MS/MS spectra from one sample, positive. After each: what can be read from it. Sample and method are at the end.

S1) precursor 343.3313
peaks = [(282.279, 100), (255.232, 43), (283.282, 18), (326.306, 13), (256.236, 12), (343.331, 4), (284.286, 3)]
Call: Neutral losses: NH3 to 326.306. Fragment formulas: 326.306 C20H40NO2+, 282.279 C18H36NO+, 255.232 C16H31O2+. C20H43N2O2+; most likely C20H42N2O2 as [M+H]+. No structure assigned. Estimated probability 0.98. Elutes at 7.5 min.
Possible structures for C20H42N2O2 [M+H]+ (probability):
- N-[2-(2-hydroxyethylamino)ethyl]hexadecanamide, CCCCCCCCCCCCCCCC(=O)NCCNCCO (0.30)
- CCCCCCCCCCCCCCCC(=O)N(CCN)CCO (in silico) (0.09)
- not listed (0.61)

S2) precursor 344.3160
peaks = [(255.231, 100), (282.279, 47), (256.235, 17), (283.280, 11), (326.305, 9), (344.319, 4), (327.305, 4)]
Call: Peaks explained: 326.305 C20H40NO2+, 282.279 C18H36NO+, 255.231 C16H31O2+. Best ion formula, uncertain: C20H42NO3+. Estimated probability 0.74. Elutes at 7.6 min.

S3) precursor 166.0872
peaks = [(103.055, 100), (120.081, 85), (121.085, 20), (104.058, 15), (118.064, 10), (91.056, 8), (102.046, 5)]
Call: Neutral losses: CH2O2 to 120.081. Tentatively Phenylalanine, NC(Cc1ccccc1)C(=O)O or a related isomer (C9H11NO2, [M+H]+). Estimated probability 0.53. Elutes at 0.8 min.
Possible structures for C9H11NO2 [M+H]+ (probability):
- Phenylalanine, NC(Cc1ccccc1)C(=O)O (0.36)
- not listed (0.64)

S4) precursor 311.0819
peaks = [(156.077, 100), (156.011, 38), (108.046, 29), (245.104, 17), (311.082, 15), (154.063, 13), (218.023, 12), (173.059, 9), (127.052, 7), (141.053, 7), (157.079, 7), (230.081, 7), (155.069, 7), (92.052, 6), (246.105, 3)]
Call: Assigned ions: 245.104 C12H13N4O2+, 218.023 C6H8N3O4S+, 156.077 C6H10N3O2+, 156.011 C6H6NO2S+, 127.052 C10H7+, 108.046 C6H6NO+. Likely Sulfadimethoxine, COc1cc(NS(=O)(=O)c2ccc(N)cc2)nc(OC)n1 (C12H14N4O4S, [M+H]+). Class: Benzene and substituted derivatives. Estimated probability 0.79. Elutes at 4.6 min.
Possible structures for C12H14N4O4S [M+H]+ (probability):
- Sulfadimethoxine, COc1cc(NS(=O)(=O)c2ccc(N)cc2)nc(OC)n1 (0.79)
- sulphamoprine, COc1cc(OC)nc(NS(=O)(=O)c2ccc(N)cc2)n1 (0.09)
- Sulfadoxine, COc1ncnc(NS(=O)(=O)c2ccc(N)cc2)c1OC (0.05)
- not listed (0.07)

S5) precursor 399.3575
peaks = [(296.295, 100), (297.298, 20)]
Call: Likely pendecamaine, CCCCCCCCCCCCCCCC(=O)NCCC[N+](C)(C)CC(=O)[O-] or a close isomer (C23H46N2O3, [M+H]+). Class: Carboxylic acids and derivatives. Estimated probability 0.80. Elutes at 7.8 min.
Possible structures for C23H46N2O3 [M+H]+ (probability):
- pendecamaine, CCCCCCCCCCCCCCCC(=O)NCCC[N+](C)(C)CC(=O)[O-] (0.80)
- not listed (0.20)

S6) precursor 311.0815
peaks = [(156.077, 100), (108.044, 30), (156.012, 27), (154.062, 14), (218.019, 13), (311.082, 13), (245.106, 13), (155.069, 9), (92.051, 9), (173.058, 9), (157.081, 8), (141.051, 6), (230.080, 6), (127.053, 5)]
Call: Likely Sulfadimethoxine, COc1cc(NS(=O)(=O)c2ccc(N)cc2)nc(OC)n1 (C12H14N4O4S, [M+H]+). Class: Benzene and substituted derivatives. Estimated probability 0.78. Elutes at 4.7 min.
Possible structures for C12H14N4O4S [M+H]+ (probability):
- Sulfadimethoxine, COc1cc(NS(=O)(=O)c2ccc(N)cc2)nc(OC)n1 (0.78)
- sulphamoprine, COc1cc(OC)nc(NS(=O)(=O)c2ccc(N)cc2)n1 (0.09)
- Sulfadoxine, COc1ncnc(NS(=O)(=O)c2ccc(N)cc2)c1OC (0.05)
- not listed (0.08)

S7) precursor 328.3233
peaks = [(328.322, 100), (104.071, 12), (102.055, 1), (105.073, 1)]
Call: Best ion formula, uncertain: C20H42NO2+. Estimated probability 0.83. Elutes at 8.1 min.

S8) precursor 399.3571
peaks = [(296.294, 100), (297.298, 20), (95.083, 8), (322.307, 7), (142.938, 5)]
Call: C23H47N2O3+; most likely C23H46N2O3 as [M+H]+. No structure assigned. Class: Carboxylic acids and derivatives. Estimated probability 0.84. Elutes at 7.8 min.
Possible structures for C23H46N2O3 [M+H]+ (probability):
- pendecamaine, CCCCCCCCCCCCCCCC(=O)NCCC[N+](C)(C)CC(=O)[O-] (0.30)
- not listed (0.70)

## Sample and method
Study organism: Homo sapiens
Mass spectrometer: maXis
Sample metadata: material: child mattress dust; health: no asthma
Study: Mattress Dust
